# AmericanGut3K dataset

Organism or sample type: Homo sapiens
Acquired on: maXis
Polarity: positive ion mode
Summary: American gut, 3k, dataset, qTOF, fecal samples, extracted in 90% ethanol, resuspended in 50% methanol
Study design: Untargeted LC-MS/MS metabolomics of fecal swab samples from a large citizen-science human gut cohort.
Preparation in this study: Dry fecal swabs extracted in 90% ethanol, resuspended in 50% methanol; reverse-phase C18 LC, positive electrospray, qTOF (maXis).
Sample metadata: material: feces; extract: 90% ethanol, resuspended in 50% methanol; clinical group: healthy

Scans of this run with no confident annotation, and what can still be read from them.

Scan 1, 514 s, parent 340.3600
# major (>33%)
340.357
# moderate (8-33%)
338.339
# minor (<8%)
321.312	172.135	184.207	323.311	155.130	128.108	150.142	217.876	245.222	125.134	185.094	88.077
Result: Best ion formula, uncertain: C22H46NO+. A better scan would help confirm this.

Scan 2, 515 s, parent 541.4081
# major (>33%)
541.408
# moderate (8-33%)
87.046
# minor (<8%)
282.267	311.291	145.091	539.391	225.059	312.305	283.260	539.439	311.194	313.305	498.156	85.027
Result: Best ion formula, uncertain: C29H58NaO7+. Another ion of the same compound would help confirm this.

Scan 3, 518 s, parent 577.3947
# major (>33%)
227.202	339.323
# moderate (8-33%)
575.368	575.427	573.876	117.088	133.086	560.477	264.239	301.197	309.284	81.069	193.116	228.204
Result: Best ion formula, uncertain: C30H57O10+.

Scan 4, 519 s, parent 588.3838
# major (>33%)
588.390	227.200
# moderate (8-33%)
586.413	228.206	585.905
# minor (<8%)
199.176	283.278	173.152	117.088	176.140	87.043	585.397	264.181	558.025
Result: Small ions: 87.043 C4H7O2+.

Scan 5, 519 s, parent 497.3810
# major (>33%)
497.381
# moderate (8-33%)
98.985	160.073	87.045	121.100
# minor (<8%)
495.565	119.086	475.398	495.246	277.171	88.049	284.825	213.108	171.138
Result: Small ions: 119.086 C9H11+, 87.045 C4H7O2+.

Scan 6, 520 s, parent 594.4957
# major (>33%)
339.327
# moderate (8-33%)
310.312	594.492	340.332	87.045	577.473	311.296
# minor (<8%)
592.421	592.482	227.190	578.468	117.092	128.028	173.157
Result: Best ion formula, uncertain: C32H68NO8+. A better scan would help confirm this. Some main peaks are unassigned, so the spectrum may be mixed.

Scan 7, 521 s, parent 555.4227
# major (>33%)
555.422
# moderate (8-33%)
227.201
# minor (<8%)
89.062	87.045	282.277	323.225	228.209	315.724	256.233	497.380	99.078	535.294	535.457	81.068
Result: [M+Na]+ of C30H60O7; a weak lead is CCCCCCCCCCCC(=O)OCCOCCOCCOCCOCCOCCCCCCCC or something close to it. A better scan would help confirm this.
Fragment ions: 227.201: C14H27O2+ | 497.380: C27H54NaO6+ loss of C3H6O | 555.422: C30H60NaO7+ precursor
Structure candidates for C30H60O7 [M+Na]+, most likely first: CCCCCCCCCCCC(=O)OCCOCCOCCOCCOCCOCCCCCCCC: 63% | not listed: 37%

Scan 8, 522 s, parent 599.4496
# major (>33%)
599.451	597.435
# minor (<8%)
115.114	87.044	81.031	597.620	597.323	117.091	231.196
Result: Best ion formula, uncertain: C32H64NaO8+. Another ion of the same compound would help confirm this.

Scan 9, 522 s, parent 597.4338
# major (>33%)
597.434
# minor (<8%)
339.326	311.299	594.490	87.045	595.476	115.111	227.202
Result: Best ion formula, uncertain: C32H62NaO8+. Another ion of the same compound would help confirm this.
Fragment ions: 87.045: C4H7O2+ | 115.111: C7H15O+ | 227.202: C14H27O2+ | 339.326: C22H43O2+ | 597.434: C32H62NaO8+ precursor

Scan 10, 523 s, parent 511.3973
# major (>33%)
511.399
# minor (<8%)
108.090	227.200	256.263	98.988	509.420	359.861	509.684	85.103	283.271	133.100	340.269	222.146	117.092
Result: Best ion formula, uncertain: C28H56NaO6+.

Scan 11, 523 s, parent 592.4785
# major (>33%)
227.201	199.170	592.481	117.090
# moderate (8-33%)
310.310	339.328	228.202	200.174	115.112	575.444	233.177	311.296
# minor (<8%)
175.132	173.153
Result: Best ion formula, uncertain: C32H66NO8+. Another ion of the same compound would help confirm this.
Fragment ions: 115.112: C7H15O+ | 173.153: C10H21O2+ | 175.132: C9H19O3+ | 199.170: C12H23O2+ | 227.201: C14H27O2+ | 233.177: C12H25O4+ | 310.310: C20H40NO+ | 311.296: C20H39O2+ | 339.328: C22H43O2+ | 592.481: C32H66NO8+ precursor

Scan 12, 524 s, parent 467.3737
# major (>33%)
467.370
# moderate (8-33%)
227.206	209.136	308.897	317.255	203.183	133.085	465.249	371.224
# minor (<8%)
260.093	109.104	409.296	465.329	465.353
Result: Best ion formula, uncertain: C26H52NaO5+. Another ion of the same compound would help confirm this.

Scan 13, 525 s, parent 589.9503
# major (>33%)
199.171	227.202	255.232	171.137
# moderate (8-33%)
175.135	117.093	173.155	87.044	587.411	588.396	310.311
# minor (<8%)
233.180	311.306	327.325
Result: Small ions: 173.155 C10H21O2+, 87.044 C4H7O2+.

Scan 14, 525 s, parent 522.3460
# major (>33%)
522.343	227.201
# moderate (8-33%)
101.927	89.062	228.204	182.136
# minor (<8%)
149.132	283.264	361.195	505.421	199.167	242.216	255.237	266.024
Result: Small ions: 149.132 C11H17+.

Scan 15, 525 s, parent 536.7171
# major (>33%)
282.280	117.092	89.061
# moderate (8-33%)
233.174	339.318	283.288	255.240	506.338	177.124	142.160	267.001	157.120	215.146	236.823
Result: Small ions: 142.160 C9H20N+, 117.092 C6H13O2+.

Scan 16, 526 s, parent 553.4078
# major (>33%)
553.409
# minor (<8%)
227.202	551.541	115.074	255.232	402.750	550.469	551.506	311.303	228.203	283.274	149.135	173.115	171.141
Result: Ion formula C30H58NaO7+; adduct and structure open. Another ion of the same compound would help confirm this.

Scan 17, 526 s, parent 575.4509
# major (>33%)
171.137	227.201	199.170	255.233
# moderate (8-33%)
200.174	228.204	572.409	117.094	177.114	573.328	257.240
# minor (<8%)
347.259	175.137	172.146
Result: Ion formula C32H63O8+; adduct and structure open. A better scan would help confirm this.
Fragment ions: 199.170: C12H23O2+ | 227.201: C14H27O2+ | 255.233: C16H31O2+
Structure candidates for C32H62O8 [M+H]+, most likely first: CCCCCCCCCCCC(=O)OCCOCCOCCOCCOCCOC(=O)CCCCCCCCC: 10% | not listed: 90%

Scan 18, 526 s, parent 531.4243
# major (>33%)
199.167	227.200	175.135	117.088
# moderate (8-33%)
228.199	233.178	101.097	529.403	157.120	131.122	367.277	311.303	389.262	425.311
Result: Ion formula C30H59O7+; adduct and structure open. A better scan would help confirm this. Some main peaks are unassigned, so the spectrum may be mixed.

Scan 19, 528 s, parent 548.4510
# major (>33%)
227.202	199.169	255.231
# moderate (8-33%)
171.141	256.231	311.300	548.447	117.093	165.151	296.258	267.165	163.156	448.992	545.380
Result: Best ion formula, uncertain: C30H62NO7+. A better scan would help confirm this.
Fragment ions: 199.169: C12H23O2+ | 227.202: C14H27O2+ | 255.231: C16H31O2+ | 296.258: C18H34NO2+

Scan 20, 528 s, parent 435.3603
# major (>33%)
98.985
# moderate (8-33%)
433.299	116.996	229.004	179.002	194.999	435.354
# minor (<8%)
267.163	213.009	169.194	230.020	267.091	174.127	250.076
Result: Tentatively Tris(2-ethylhexyl)phosphate, CCCCC(CC)COP(=O)(OCC(CC)CCCC)OCC(CC)CCCC (C24H51O4P, [M+H]+). Class: Organic phosphoric acids and derivatives.
Fragment ions: 98.985: H4O4P+
Structure candidates for C24H51O4P [M+H]+, most likely first: Tris(2-ethylhexyl)phosphate, CCCCC(CC)COP(=O)(OCC(CC)CCCC)OCC(CC)CCCC: 63% | dodecyl dihexyl phosphate, CCCCCCCCCCCCOP(=O)(OCCCCCC)OCCCCCC: 8% | trioctyl phosphate, CCCCCCCCOP(=O)(OCCCCCCCC)OCCCCCCCC: 6% | didodecyl hydrogen phosphate, CCCCCCCCCCCCOP(=O)(O)OCCCCCCCCCCCC: 3% | not listed: 20%

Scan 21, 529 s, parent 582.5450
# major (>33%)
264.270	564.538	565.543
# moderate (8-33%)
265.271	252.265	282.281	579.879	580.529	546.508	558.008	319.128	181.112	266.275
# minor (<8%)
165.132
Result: Likely the lipid Cer 36:1;O3 (C36H71NO4, [M+H]+).
Fragment ions: 264.270: C18H34N+ | 282.281: C18H36NO+ | 564.538: C36H70NO3+ loss of H2O

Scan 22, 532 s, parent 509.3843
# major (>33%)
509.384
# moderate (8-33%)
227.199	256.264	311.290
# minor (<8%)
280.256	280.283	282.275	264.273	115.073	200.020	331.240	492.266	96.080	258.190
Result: Best ion formula, uncertain: C30H53O6+. A better scan would help confirm this.

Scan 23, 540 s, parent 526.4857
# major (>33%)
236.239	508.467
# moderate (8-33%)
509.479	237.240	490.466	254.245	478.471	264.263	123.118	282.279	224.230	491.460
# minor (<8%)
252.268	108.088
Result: Ion formula C32H64NO4+; adduct and structure open. A better scan would help confirm this.

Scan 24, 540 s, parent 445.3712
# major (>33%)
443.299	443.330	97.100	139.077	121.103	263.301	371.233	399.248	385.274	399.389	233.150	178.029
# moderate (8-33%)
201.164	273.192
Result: Small ions: 139.077 C8H11O2+.

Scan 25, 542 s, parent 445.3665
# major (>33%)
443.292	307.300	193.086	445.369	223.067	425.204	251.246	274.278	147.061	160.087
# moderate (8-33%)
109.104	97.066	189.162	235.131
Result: Ion formula C29H49O3+; adduct and structure open. A better scan would help confirm this.

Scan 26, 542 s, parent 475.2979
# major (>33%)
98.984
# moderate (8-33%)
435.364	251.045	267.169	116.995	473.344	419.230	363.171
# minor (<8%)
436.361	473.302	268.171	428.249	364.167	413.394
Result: Best ion formula, uncertain: C28H44O4P+. A better scan would help confirm this.
Fragment ions: 98.984: H4O4P+
Structure candidates for C28H43O4P [M+H]+, most likely first: CC(C)(C)CC(C)(C)c1ccc(OP(=O)(O)Oc2ccc(C(C)(C)CC(C)(C)C)cc2)cc1: 12% | bis(2,4-ditert-butylphenyl) hydrogen phosphate, CC(C)(C)c1ccc(OP(=O)(O)Oc2ccc(C(C)(C)C)cc2C(C)(C)C)c(C(C)(C)C)c1: 4% | not listed: 84%

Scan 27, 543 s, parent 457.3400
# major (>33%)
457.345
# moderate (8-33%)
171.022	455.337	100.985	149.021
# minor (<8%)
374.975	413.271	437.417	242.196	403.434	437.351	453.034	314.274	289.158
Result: Best ion formula, uncertain: C28H45N2O3+. A better scan would help confirm this.

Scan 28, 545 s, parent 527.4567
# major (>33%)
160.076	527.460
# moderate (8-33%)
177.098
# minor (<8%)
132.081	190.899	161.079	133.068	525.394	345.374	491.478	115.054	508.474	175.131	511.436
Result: [M+H]+ of C34H58N2O2; a weak lead is N-lignoceroyl-5-hydroxytryptamide, CCCCCCCCCCCCCCCCCCCCCCCC(=O)NCCc1c[nH]c2ccc(O)cc12 or something close to it. Class: Indoles and derivatives. A better scan would help confirm this.
Fragment ions: 132.081: C9H10N+ | 160.076: C10H10NO+ | 527.460: C34H59N2O2+ precursor
Structure candidates for C34H58N2O2 [M+H]+, most likely first: N-lignoceroyl-5-hydroxytryptamide, CCCCCCCCCCCCCCCCCCCCCCCC(=O)NCCc1c[nH]c2ccc(O)cc12: 54% | not listed: 46%

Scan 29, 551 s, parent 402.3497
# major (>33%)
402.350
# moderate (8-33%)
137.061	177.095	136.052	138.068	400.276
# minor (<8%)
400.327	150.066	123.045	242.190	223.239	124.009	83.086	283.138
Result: Small ions: 123.045 C7H7O2+, 83.086 C6H11+.
